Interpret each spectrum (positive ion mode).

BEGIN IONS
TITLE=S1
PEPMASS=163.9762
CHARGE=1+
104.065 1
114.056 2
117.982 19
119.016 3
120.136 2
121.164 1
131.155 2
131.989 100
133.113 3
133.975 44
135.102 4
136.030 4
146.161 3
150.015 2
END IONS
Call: Likely inorganic or metal-containing ion. A better scan would help confirm this. Confidence 0.76. It comes off at 8.8 min.

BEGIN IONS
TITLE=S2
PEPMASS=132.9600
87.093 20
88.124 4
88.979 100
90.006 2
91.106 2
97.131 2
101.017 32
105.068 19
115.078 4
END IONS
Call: Likely inorganic or metal-containing ion. A better scan would help confirm this. Confidence 0.78. It comes off at 8.9 min.

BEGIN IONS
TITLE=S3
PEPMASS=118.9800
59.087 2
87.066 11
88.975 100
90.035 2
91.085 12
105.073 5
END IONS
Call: Likely inorganic or metal-containing ion. A better scan would help confirm this. Confidence 0.78. It comes off at 8.9 min.

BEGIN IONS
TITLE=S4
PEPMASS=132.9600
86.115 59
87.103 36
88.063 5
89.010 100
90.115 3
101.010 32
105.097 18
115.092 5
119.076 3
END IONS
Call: Likely inorganic or metal-containing ion. A better scan would help confirm this. Confidence 0.78. It comes off at 9.0 min.

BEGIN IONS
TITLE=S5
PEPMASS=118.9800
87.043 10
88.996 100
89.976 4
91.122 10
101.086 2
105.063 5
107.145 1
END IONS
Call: Likely inorganic or metal-containing ion. A better scan would help confirm this. Confidence 0.78. It comes off at 9.0 min.

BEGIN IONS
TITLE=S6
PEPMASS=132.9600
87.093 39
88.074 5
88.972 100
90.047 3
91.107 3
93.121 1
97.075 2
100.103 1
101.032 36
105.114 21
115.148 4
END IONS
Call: Likely inorganic or metal-containing ion. A better scan would help confirm this. Confidence 0.78. It comes off at 9.0 min.

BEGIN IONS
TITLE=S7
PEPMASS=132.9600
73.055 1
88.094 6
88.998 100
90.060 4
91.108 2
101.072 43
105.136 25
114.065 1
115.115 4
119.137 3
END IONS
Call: Likely inorganic or metal-containing ion. A better scan would help confirm this. Confidence 0.78. It comes off at 9.1 min.

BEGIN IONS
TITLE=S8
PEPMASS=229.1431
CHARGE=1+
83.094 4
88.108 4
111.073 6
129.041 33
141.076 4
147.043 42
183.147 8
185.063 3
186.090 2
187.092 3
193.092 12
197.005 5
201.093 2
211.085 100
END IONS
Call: Tentative composition C12H21O4+. A better scan would help confirm this. Much of the strong signal is not assigned to this ion. It comes off at 9.1 min.

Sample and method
Organism: Homo sapiens
MS platform: LTQ Orbitrap Velos (Thermo Scientific)
Preparation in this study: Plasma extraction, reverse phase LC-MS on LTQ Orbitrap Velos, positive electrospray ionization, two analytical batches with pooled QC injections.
Sample metadata: material: maternal plasma
Dataset: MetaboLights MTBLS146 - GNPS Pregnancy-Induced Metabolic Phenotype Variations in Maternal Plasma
Tags: Homo sapiens
